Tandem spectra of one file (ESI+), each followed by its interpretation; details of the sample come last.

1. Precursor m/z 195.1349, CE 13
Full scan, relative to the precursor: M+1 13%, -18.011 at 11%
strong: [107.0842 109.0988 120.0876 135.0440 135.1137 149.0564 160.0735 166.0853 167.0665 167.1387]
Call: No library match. Formula: undetermined. Mass differences fit C2H4O2 to 135.1137. Low-mass fragments fit 107.0842 C8H11+. It comes off at 319 s.

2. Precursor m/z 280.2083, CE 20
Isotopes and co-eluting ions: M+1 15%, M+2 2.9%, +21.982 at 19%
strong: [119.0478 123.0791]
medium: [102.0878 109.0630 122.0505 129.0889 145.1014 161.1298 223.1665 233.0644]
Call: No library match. Formula candidates: C13H30NO5+ 0.15. It comes off at 341 s.

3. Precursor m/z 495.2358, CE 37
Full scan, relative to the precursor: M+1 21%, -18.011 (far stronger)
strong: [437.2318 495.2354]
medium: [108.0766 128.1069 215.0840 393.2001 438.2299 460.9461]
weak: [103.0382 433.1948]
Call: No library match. Formula: undetermined. Low-mass fragments fit 103.0382 C4H7O3+. It comes off at 359 s.

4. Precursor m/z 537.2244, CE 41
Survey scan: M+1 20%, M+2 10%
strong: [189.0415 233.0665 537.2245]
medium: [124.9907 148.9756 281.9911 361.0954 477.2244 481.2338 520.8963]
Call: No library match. Formula candidates: C27H38KN4O3S+ 0.52. The first would be C27H38N4O3S as [M+K]+. Assuming C27H38KN4O3S+: assigned ions: 481.2338 C25H38KN4OS+, 361.0954 C16H22KN2O3S+, 233.0665 C10H14KN2O2+. It comes off at 362 s.

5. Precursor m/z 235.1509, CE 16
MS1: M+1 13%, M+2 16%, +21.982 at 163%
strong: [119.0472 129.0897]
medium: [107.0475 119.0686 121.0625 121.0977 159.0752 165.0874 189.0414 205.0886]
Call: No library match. Formula: undetermined. Low-mass fragments fit 119.0686 C5H11O3+. It comes off at 351 s.

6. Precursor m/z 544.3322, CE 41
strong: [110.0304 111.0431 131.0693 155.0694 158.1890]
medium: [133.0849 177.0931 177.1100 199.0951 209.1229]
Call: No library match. Formula: undetermined. Low-mass fragments fit 158.1890 C10H24N+, 155.0694 C8H11O3+, 131.0693 C6H11O3+. It comes off at 359 s.

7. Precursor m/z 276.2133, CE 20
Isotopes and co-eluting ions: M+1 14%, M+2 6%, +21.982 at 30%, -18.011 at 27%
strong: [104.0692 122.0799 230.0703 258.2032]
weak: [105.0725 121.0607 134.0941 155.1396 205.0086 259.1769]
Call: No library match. Formula: undetermined. Mass differences fit H2O to 258.2032. It comes off at 331 s.

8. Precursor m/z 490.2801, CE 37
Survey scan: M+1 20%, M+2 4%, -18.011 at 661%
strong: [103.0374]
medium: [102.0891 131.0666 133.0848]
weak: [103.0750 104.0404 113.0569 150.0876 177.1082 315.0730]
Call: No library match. Formula: undetermined. Low-mass fragments fit 103.0750 C5H11O2+, 103.0374 C4H7O3+. It comes off at 356 s.

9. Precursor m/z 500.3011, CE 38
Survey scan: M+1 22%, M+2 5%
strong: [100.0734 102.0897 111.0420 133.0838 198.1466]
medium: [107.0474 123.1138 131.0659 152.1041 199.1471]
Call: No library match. Formula: undetermined. It comes off at 339 s.

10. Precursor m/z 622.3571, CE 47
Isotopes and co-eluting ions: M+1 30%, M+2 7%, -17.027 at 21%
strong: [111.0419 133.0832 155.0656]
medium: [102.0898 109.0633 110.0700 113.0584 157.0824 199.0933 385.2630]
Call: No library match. Formula: undetermined. Low-mass fragments fit 110.0700 C5H8N3+. It comes off at 351 s.

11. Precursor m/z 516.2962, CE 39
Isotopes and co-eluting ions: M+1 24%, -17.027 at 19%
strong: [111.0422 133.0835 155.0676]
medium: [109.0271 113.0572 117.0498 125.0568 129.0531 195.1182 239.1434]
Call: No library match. Formula: undetermined. It comes off at 356 s.

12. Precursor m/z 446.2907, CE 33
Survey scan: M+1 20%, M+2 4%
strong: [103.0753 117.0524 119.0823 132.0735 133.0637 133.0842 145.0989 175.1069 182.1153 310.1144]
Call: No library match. Formula: undetermined. Low-mass fragments fit 103.0753 C5H11O2+. It comes off at 367 s.

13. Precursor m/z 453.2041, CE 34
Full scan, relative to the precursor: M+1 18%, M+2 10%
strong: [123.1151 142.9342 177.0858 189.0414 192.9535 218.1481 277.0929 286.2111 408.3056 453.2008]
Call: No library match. Formula: undetermined. Low-mass fragments fit 123.1151 C9H15+. It comes off at 367 s.

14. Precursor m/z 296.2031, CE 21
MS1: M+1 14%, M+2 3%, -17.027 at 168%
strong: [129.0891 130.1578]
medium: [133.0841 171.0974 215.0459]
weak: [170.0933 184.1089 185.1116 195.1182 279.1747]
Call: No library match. Formula candidates: C13H30NO6+ 0.22. Low-mass fragments fit 130.1578 C8H20N+. It comes off at 356 s.

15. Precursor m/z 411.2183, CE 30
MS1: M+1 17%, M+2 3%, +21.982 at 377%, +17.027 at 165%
strong: [111.0419 [C4H5N3O+•]]
medium: [103.0367 107.0653 125.0575 [C5H7N3O+•] 127.0736 [C7H11O2+] 131.0668 133.0837 137.0557 157.0829 310.1648 [C17H20N5O+ (CH8N3NaO lost)]]
Call: Tentatively Azimexon, CC(C)(N1CC1C#N)N1CC1C(N)=O or a related isomer (C9H14N4O, [2M+Na]+). This ion alone may not settle the call. It comes off at 318 s.

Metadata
Organism: Homo sapiens
MS platform: Agilent 6550 QTOF
This injection: material: follicular fluid; method: RPLC positive mode; sample source: Follicular fluid; fertility status: Control
Title: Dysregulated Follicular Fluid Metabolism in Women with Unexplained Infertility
